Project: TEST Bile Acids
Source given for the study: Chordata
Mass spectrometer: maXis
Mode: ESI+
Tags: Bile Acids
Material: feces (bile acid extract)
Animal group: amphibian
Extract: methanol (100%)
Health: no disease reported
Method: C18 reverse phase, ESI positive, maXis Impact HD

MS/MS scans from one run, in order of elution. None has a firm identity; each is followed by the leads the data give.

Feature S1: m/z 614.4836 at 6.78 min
133.086 999 C6H13O3+
135.120 144
153.125 118
177.113 459 C8H17O4+
178.120 201
239.150 161
315.178 112
327.200 161
371.233 179
415.253 462 C18H39O10+
416.256 177
555.356 106
611.345 168
614.486 114 C31H68NO10+ precursor
Assignment: Tentative composition C31H68NO10+. (p = 0.61).
Ranked candidates for C31H64O10 [M+NH4]+: CCCCCCCCCCCCCOCCOCCOCCOCCOCCOCCOCCOCCOCCO, p=15% | not listed, p=85%

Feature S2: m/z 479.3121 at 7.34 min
105.070 22 C8H9+
107.090 26
109.101 28 C8H13+
123.118 23
135.119 37
177.164 22 C13H21+
195.118 30
233.160 24
261.146 460 C14H22NaO3+
262.148 61
298.176 23
477.299 50
477.349 28
479.314 999 C29H44NaO4+ precursor
Assignment: Tentative composition C29H44NaO4+. (p = 0.66).
Ranked candidates for C29H44O4 [M+Na]+: Callystatin A, CCC(C=CC1CC=CC(=O)O1)=CC(C)CC=CC(C)=CC(C)C(=O)C(C)C(O)C(C)CC, p=27% | not listed, p=73%

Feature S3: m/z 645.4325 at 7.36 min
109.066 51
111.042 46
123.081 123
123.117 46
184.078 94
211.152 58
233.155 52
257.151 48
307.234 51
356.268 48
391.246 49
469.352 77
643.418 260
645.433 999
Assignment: Fragments with one fitting formula: 123.117 C9H15+, 123.081 C8H11O+.

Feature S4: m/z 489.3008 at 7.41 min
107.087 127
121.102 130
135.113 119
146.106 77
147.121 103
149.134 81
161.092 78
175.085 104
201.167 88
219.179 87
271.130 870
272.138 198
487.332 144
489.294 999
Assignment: Fragments with one fitting formula: 161.092 C6H13N2O3+, 135.113 C5H15N2O2+.

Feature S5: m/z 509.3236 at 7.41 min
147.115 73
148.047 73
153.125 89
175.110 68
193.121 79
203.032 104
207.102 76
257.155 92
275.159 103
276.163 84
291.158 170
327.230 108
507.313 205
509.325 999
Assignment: Tentative composition C30H46NaO5+.

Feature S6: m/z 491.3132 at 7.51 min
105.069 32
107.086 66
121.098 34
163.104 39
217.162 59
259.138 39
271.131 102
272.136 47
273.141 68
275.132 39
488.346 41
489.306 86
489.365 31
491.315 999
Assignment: Tentative composition C30H44NaO4+.

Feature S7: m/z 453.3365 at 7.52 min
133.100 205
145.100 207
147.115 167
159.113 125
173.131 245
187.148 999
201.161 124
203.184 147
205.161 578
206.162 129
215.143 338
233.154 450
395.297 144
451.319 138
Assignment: Composition C30H45O3+; not identified further.

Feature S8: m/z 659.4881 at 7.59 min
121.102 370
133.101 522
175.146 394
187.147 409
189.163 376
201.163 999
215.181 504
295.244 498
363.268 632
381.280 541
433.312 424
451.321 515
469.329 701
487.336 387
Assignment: Fragments with one fitting formula: 133.101 C10H13+.

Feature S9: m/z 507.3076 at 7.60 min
107.083 104
153.128 86 C10H17O+
177.089 70 C9H14NaO2+
203.034 145 C11H7O4+
219.029 60 C11H7O5+
289.142 999 C15H22NaO4+
290.160 108
291.154 81
315.196 77 C20H27O3+
341.203 60
361.227 58
505.333 91
505.376 113
507.312 490 C30H44NaO5+ precursor
Assignment: Tentative composition C30H44NaO5+. (p = 0.76)

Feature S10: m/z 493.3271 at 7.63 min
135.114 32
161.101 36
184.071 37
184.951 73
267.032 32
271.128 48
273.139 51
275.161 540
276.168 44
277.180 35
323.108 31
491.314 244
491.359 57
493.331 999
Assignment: No annotation.

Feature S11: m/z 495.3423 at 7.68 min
105.071 11
215.142 24
259.167 40
275.161 122 C15H24NaO3+
285.149 37
303.157 999 C16H24NaO4+
304.158 180
305.177 18
309.237 12
327.232 11
344.190 19
493.285 10
493.330 80
495.345 699 C30H48NaO4+ precursor
Assignment: Ion C30H48NaO4+, likely [M+Na]+ of C30H48O4; structure open. (p = 0.70)

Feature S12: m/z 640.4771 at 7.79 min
112.119 54
135.119 369
153.127 999 C10H17O+
233.188 52
267.154 51
277.219 84
285.186 54 C19H25O2+
311.295 65 C20H39O2+
313.270 52
331.199 55
385.239 64
637.399 63
638.444 74
640.473 62 C36H66NO8+ precursor
Assignment: Tentative composition C36H66NO8+. (p = 0.84)

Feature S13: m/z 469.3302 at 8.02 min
95.085 100 C7H11+
123.117 131 C9H15+
147.120 88
165.056 114
187.145 299
188.085 91
188.154 99
205.157 220
217.159 140 C15H21O+
219.172 135
231.137 999 C15H19O2+
232.142 167
233.152 304
469.332 291 C30H45O4+ precursor
Assignment: Tentative composition C30H45O4+. Likely class: Prenol lipids. (p = 0.84)

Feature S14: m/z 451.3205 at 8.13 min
105.072 64
133.102 64 C10H13+
145.099 59
159.118 58
175.116 63
201.166 141
215.142 62
217.159 999 C15H21O+
218.163 96
219.172 59
229.157 52
233.155 269
286.192 73
368.233 60
Assignment: Tentative composition C30H43O3+. (p = 0.83)

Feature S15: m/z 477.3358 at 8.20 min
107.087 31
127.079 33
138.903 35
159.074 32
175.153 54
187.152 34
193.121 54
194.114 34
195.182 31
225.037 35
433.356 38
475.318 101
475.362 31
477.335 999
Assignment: Tentative composition C32H45O3+.

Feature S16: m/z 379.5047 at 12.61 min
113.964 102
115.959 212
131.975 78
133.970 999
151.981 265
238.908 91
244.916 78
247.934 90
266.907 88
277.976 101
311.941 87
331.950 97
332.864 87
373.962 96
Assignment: Likely inorganic or metal-containing ion. (p = 0.65)

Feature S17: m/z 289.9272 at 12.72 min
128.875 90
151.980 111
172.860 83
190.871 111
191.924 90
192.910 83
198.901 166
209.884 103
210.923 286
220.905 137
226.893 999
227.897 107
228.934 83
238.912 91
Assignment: Likely inorganic or metal-containing ion. (p = 0.80)
